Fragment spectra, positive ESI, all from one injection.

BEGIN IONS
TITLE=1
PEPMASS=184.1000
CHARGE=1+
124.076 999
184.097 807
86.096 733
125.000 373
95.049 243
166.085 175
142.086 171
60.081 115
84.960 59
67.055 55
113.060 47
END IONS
Low-mass fragments fit 60.081 C3H10N+. RT 32 s.

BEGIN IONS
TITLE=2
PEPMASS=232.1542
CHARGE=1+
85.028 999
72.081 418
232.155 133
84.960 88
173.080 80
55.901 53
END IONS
Tentative composition C11H22NO4+. Estimated probability 0.90. RT 64 s.
Annotated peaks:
  m/z 72.081 C4H10N+
  m/z 85.028 C4H5O2+
  m/z 173.080 C8H13O4+ loss of C3H9N
  m/z 232.155 C11H22NO4+ (precursor)

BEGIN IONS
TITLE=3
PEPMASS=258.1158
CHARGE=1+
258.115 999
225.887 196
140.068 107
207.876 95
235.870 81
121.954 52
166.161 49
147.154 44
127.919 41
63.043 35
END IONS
Tentative composition C12H20NO3S+. This ion alone may not settle the call. RT 140 s.

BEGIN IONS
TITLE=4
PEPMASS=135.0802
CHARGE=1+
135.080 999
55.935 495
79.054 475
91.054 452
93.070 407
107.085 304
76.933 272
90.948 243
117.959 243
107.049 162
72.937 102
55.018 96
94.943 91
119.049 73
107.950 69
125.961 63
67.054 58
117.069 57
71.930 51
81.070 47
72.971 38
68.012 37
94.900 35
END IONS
Composition C9H11O+; not identified further. Estimated probability 1.00. RT 245 s.
Annotated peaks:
  m/z 55.018 C3H3O+ loss of C6H8
  m/z 67.054 C5H7+ loss of C4H4O
  m/z 79.054 C6H7+ loss of C3H4O
  m/z 81.070 C6H9+ loss of C3H2O
  m/z 91.054 C7H7+ loss of C2H4O
  m/z 93.070 C7H9+ loss of C2H2O
  m/z 107.049 C7H7O+ loss of C2H4
  m/z 107.085 C8H11+ loss of CO
  m/z 117.069 C9H9+ loss of H2O
  m/z 119.049 C8H7O+ loss of CH4
  m/z 135.080 C9H11O+ (precursor)

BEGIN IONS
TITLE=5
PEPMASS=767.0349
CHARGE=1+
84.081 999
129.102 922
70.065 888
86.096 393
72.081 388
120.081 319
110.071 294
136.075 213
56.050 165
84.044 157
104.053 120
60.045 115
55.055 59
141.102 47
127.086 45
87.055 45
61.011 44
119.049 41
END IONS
Low-mass fragments fit 136.075 C8H10NO+, 129.102 C6H13N2O+, 120.081 C8H10N+, 110.071 C5H8N3+, 86.096 C5H12N+, 84.081 C5H10N+, 84.044 C4H6NO+, 72.081 C4H10N+, 70.065 C4H8N+, 60.045 C2H6NO+, 56.050 C3H6N+, 55.055 C4H7+. Often a marker: 136.075 (tyrosine immonium), 120.081 (phenylalanine immonium), 110.071 (histidine immonium); isomers are possible. RT 253 s.

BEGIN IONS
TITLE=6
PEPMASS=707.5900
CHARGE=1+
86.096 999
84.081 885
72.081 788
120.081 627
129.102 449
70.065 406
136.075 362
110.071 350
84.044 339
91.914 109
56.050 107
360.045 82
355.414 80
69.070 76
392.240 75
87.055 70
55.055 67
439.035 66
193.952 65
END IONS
Low-mass fragments fit 136.075 C8H10NO+, 129.102 C6H13N2O+, 120.081 C8H10N+, 110.071 C5H8N3+, 87.055 C3H7N2O+, 86.096 C5H12N+, 84.081 C5H10N+, 84.044 C4H6NO+, 72.081 C4H10N+, 70.065 C4H8N+, 69.070 C5H9+, 56.050 C3H6N+, 55.055 C4H7+. Often a marker: 136.075 (tyrosine immonium), 120.081 (phenylalanine immonium), 110.071 (histidine immonium); isomers are possible. RT 254 s.

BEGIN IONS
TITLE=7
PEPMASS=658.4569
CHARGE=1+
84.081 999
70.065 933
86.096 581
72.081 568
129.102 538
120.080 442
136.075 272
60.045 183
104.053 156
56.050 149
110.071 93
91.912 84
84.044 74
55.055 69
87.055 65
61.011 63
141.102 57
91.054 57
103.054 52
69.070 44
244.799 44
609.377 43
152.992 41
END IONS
Low-mass fragments fit 141.102 C7H13N2O+, 136.075 C8H10NO+, 129.102 C6H13N2O+, 120.080 C8H10N+, 110.071 C5H8N3+, 103.054 C8H7+, 91.054 C7H7+, 87.055 C3H7N2O+, 86.096 C5H12N+, 84.081 C5H10N+, 84.044 C4H6NO+, 72.081 C4H10N+, 70.065 C4H8N+, 60.045 C2H6NO+, 56.050 C3H6N+, 55.055 C4H7+. Often a marker: 136.075 (tyrosine immonium), 120.080 (phenylalanine immonium), 86.096 (leucine or isoleucine immonium); isomers are possible. RT 254 s.

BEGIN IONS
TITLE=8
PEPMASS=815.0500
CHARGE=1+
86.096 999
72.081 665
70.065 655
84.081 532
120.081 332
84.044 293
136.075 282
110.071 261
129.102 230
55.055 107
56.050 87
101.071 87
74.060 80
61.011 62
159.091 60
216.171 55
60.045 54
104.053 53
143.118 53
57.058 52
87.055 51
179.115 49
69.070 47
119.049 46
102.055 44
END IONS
Low-mass fragments fit 159.091 C10H11N2+, 143.118 C7H15N2O+, 136.075 C8H10NO+, 129.102 C6H13N2O+, 120.081 C8H10N+, 110.071 C5H8N3+, 101.071 C4H9N2O+, 87.055 C3H7N2O+, 86.096 C5H12N+, 84.081 C5H10N+, 84.044 C4H6NO+, 74.060 C3H8NO+, 72.081 C4H10N+, 70.065 C4H8N+, 60.045 C2H6NO+, 56.050 C3H6N+, 55.055 C4H7+. Often a marker: 136.075 (tyrosine immonium), 120.081 (phenylalanine immonium), 110.071 (histidine immonium); isomers are possible. RT 275 s.

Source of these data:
Organism or sample type: Mus musculus
Acquired on: Q Exactive
This injection: material: uterus; method: C18 reverse phase, positive ESI, Q Exactive; sex: female; extract: methanol-water (1:1)
Study: ABX 3D Mouse Plates 17-21
Tags: Antibiotics, mouse models
